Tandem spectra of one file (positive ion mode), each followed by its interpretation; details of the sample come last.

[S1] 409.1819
main peaks, 20-100%: 209.0777 [C9H14NaO4+] 223.0933 [C10H16NaO4+] 409.1794 [precursor]
other peaks, 0-20%: 121.0618 [C6H10NaO+] 123.0413 123.0799 135.0777 [C7H12NaO+] 163.0724 [C8H12NaO2+] 177.0881 [C9H14NaO2+] 179.0674 [C8H12NaO3+] 181.0829 [C8H14NaO3+] 191.0672 [C9H12NaO3+] 193.0828 [C9H14NaO3+] 195.0983 [C9H16NaO3+] 205.0824 [C10H14NaO3+] 207.0983 [C10H16NaO3+] 237.1088 [C11H18NaO4+] 239.0880 [C10H16NaO5+] 249.1089 [C12H18NaO4+] 251.0883 [C11H16NaO5+] 251.1243 [C12H20NaO4+] 263.1612 [C14H24NaO3+] 265.1039 [C12H18NaO5+] 267.1195 [C12H20NaO5+] 295.1142 [C13H20NaO6+] 295.1499 [C14H24NaO5+] 309.1656 [C15H26NaO5+] 321.1292 [C15H22NaO6+ loss of C4H8O2] 321.1656 [C16H26NaO5+ loss of C3H4O3] 335.1444 [C16H24NaO6+ loss of C3H6O2] 347.1810 [C18H28NaO5+ loss of CH2O3] 349.1235 [C16H22NaO7+ loss of C3H8O] 349.1604 [C17H26NaO6+ loss of C2H4O2] 351.1391 [C16H24NaO7+ loss of C3H6O] 351.1755 [C17H28NaO6+ loss of C2H2O2] 391.1689 [C19H28NaO7+ loss of H2O]
Interpretation: Tentative composition C19H30NaO8+. RT 329 s.

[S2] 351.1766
main peaks, 20-100%: 351.1763 [precursor]
other peaks, 0-20%: 121.0618 [C6H10NaO+] 123.0410 123.0799 137.0568 [C6H10NaO2+] 163.0728 [C8H12NaO2+] 165.0898 [C10H13O2+] 169.0462 [C6H10NaO4+] 179.0671 [C8H12NaO3+] 179.1041 [C9H16NaO2+] 181.0828 [C8H14NaO3+] 189.0883 [C10H14NaO2+] 193.0827 [C9H14NaO3+] 195.0985 [C9H16NaO3+] 196.0698 205.1194 [C11H18NaO2+] 209.0775 [C9H14NaO4+] 219.0987 [C11H16NaO3+] 221.0769 [C10H14NaO4+] 221.1136 [C11H18NaO3+] 223.0934 [C10H16NaO4+] 233.1141 [C12H18NaO3+] 237.1088 [C11H18NaO4+] 247.1296 [C13H20NaO3+] 249.1088 [C12H18NaO4+] 251.1240 [C12H20NaO4+] 263.1243 [C13H20NaO4+ loss of C4H8O2] 263.1615 277.1408 289.1765 [C16H26NaO3+ loss of CH2O3] 291.1200 [C14H20NaO5+ loss of C3H8O] 291.1539 [C15H24NaO4+ loss of C2H4O2] 293.1348 [C14H22NaO5+ loss of C3H6O] 305.1357 [C15H22NaO5+ loss of C2H6O] 305.1722 [C16H26NaO4+ loss of CH2O2] 333.1668 [C17H26NaO5+ loss of H2O]
Interpretation: Ion C17H28NaO6+, likely [M+Na]+ of C17H28O6; structure open. This scan alone may not settle the call. RT 330 s.

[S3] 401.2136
main peaks, 20-100%: 197.0779 [C8H14NaO4+] 255.1196 [C11H20NaO5+] 401.2133 [precursor]
other peaks, 0-20%: 123.0412 181.0831 [C8H14NaO3+] 183.0623 [C7H12NaO4+] 195.0987 [C9H16NaO3+] 211.0936 [C9H16NaO4+] 269.1354 [C12H22NaO5+]
Interpretation: Ion C18H34NaO8+, likely [M+Na]+ of C18H34O8; structure open. RT 332 s.

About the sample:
Acquired on: LTQ Orbitrap Elite
Run type: standard
Material: sea spray aerosol on filter
Project: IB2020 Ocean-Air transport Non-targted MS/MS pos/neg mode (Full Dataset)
